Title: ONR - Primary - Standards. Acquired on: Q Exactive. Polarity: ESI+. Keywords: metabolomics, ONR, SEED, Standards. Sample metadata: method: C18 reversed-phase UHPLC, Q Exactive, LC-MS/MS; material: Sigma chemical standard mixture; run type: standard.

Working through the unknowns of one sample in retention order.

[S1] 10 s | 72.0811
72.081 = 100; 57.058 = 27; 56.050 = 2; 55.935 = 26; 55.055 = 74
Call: Likely formula C4H9N ([M+H]+, ion C4H10N+).
Structure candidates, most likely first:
Pyrrolidine, C1CCNC1 as [M+H]+: 24%
1-amino-2-methylpropan-2-ol, CC(C)(O)CN as [M+H-H2O]+: 5%
none of these: 71%
Annotated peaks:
m/z 72.081 precursor
m/z 55.055 C4H7+

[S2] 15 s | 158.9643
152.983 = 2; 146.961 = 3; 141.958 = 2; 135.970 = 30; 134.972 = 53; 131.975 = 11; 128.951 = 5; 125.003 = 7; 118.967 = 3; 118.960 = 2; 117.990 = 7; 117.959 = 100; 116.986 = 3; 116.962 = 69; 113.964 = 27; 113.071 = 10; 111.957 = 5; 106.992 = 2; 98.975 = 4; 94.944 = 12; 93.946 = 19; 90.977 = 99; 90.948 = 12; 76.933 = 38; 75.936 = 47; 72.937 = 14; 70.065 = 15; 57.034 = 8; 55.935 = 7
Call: Likely inorganic or metal-containing ion.

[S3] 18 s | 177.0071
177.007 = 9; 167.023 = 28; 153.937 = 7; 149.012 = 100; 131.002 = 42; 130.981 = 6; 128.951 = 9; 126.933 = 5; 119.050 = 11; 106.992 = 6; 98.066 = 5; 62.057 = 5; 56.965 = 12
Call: Likely calcium adduct ion: CaC4H9O5+.

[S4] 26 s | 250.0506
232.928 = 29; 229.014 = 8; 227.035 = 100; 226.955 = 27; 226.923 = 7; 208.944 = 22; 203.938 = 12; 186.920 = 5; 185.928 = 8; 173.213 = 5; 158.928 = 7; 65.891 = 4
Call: Likely inorganic or metal-containing ion.

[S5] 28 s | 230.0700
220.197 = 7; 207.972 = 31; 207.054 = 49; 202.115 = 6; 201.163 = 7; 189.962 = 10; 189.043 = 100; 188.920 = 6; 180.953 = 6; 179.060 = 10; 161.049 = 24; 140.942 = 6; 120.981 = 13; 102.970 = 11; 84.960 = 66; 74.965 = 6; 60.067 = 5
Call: Likely calcium adduct ion: CaC8H16NO4+.

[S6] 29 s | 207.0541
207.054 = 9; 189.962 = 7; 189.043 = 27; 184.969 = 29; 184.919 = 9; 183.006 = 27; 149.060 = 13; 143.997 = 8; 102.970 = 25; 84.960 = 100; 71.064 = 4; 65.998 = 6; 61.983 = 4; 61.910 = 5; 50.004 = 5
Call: Likely calcium adduct ion: CaC6H15O5+.

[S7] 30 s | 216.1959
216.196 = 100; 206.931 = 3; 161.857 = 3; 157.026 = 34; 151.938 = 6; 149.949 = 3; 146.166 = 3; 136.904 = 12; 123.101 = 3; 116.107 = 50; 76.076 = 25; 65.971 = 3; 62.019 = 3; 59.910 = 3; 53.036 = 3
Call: Likely formula C12H25NO2 ([M+H]+, ion C12H26NO2+). This scan alone may not settle the call.
Structure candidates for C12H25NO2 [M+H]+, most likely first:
1-(2-hydroxypropyl)-2,2,6,6-tetramethylpiperidin-4-ol, CC(O)CN1C(C)(C)CC(O)CC1(C)C: 30%
1-(3-hydroxypropyl)-2,2,6,6-tetramethylpiperidin-4-ol, CC1(C)CC(O)CC(C)(C)N1CCCO (in silico): 7%
1-(2-methoxyethyl)-2,2,6,6-tetramethylpiperidin-4-ol, COCCN1C(C)(C)CC(O)CC1(C)C: 3%
none of these: 60%
Annotated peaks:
m/z 216.196 precursor
m/z 116.107 C6H14NO+
m/z 76.076 C3H10NO+

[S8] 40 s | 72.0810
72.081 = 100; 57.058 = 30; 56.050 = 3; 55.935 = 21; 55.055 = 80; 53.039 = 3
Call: Likely formula C4H9N ([M+H]+, ion C4H10N+). This scan alone may not settle the call.
Structure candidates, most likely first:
Pyrrolidine, C1CCNC1 as [M+H]+: 38%
1-amino-2-methylpropan-2-ol, CC(C)(O)CN as [M+H-H2O]+: 5%
none of these: 57%
Annotated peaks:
m/z 72.081 precursor
m/z 55.055 C4H7+

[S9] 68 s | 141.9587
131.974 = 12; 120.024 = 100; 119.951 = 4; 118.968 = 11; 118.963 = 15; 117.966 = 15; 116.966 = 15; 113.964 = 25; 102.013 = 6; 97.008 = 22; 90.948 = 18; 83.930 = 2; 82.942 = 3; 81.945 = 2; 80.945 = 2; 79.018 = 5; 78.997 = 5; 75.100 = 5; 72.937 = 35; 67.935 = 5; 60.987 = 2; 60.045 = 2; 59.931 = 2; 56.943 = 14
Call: Likely inorganic or metal-containing ion.

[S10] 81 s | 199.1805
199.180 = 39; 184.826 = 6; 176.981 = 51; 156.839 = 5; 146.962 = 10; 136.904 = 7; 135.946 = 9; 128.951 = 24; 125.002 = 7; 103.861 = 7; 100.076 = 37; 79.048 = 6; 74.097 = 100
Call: Likely formula C11H22N2O ([M+H]+, ion C11H23N2O+). Likely class: Organic carbonic acids and derivatives. This scan alone may not settle the call.
Structure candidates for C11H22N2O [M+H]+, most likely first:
3-cyclohexyl-1,1-diethylurea, CCN(CC)C(=O)NC1CCCCC1: 16%
none of these: 84%
Annotated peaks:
m/z 199.180 precursor
m/z 100.076 C5H10NO+
m/z 74.097 C4H12N+

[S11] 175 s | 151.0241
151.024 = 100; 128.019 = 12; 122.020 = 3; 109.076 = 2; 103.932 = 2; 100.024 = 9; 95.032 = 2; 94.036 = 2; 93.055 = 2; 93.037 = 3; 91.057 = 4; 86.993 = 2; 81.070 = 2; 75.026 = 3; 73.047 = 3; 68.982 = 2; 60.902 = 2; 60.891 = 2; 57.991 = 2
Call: Unassigned.

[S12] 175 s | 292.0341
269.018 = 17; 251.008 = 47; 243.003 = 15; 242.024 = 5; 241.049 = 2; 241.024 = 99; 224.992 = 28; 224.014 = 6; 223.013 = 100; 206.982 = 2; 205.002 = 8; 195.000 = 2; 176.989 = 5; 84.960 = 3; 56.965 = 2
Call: Likely metal adduct ion.

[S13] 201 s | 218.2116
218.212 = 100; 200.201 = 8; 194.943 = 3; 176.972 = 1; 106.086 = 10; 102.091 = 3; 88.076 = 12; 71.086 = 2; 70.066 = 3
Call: Tentatively 2-[2-hydroxyethyl(octyl)amino]ethanol, CCCCCCCCN(CCO)CCO (C12H27NO2, [M+H]+). Likely class: Organonitrogen compounds.
Structure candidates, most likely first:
2-[2-hydroxyethyl(octyl)amino]ethanol, CCCCCCCCN(CCO)CCO as [M+H]+: 57%
Dodecanoic acid, CCCCCCCCCCCC(=O)O as [M+NH4]+: 7%
none of these: 36%
Annotated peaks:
m/z 218.212 precursor
m/z 200.201 C12H26NO+
m/z 106.086 C4H12NO2+
m/z 102.091 C5H12NO+
m/z 88.076 C4H10NO+
m/z 71.086 C5H11+
m/z 70.066 C4H8N+

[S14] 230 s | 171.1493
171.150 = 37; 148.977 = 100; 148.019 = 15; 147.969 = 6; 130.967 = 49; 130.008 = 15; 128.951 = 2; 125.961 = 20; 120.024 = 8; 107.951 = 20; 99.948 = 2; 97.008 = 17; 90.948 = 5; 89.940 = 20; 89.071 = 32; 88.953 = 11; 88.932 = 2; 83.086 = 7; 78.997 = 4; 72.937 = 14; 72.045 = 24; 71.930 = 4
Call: Ion formula probably C9H19N2O+. Much of the strong signal is not assigned to this ion.

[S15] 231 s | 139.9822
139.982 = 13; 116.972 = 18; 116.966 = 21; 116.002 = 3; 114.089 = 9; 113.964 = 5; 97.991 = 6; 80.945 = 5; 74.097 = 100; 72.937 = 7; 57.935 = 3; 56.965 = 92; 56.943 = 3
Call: Likely inorganic or metal-containing ion.
